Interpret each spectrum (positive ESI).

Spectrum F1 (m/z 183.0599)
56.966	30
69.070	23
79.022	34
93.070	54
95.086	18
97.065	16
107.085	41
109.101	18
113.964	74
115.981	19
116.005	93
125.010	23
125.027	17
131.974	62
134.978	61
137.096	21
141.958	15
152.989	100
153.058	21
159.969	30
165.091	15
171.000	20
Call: By mass alone: 107.085 C8H11+, 95.086 C7H11+, 93.070 C7H9+, 69.070 C5H9+. Eluted at 1.7 min.

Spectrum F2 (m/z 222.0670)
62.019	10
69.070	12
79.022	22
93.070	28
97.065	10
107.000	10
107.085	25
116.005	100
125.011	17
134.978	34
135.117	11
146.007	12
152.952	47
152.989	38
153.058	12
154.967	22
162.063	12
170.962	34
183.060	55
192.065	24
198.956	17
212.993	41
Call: By mass alone: 107.085 C8H11+, 93.070 C7H9+, 69.070 C5H9+. Eluted at 1.7 min.

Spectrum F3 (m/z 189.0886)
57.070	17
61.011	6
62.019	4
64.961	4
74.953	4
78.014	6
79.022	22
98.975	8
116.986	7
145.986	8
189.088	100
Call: Tentative composition C10H14NaO2+. This ion alone may not settle the call. Eluted at 1.7 min.

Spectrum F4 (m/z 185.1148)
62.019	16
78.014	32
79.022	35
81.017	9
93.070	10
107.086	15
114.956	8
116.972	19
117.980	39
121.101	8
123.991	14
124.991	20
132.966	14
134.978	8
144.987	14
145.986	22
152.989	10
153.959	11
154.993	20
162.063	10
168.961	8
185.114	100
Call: No confident match or formula. Eluted at 1.7 min.

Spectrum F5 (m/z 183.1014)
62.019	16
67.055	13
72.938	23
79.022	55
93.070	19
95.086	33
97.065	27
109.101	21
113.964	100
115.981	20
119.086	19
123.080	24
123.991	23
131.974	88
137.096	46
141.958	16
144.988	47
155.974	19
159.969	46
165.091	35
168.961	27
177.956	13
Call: C10H15O3+; most likely C10H14O3 as [M+H]+. No structure assigned. Much of the strong signal is not assigned to this ion. Eluted at 1.8 min.

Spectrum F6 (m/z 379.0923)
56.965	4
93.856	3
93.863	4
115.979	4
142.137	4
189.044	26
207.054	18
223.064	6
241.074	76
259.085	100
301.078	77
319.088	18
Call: Formula candidates: C18H17F2N2O3S+ 0.39; C12H19N4O8S+ 0.10. Eluted at 1.9 min.

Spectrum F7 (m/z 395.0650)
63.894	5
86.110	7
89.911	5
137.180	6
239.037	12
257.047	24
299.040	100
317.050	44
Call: Formula candidates: C14H19O11S+ 0.43; C18H20ClN2O2S2+ 0.10. Eluted at 1.9 min.

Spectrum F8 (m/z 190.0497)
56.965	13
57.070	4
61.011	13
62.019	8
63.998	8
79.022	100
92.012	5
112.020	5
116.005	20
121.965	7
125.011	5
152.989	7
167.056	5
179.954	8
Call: Tentative composition C10H8NO3+. Much of the strong signal is not assigned to this ion. Eluted at 1.9 min.

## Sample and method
Mass spectrometer: LTQ Orbitrap
Preparation in this study: Purified compounds analysed on an LTQ Orbitrap in positive mode.
Sample metadata: method: LTQ Orbitrap, positive mode; material: purified plant natural compounds; run type: standard
Study: MSMS-Chooser-[PF077-STDS-01]
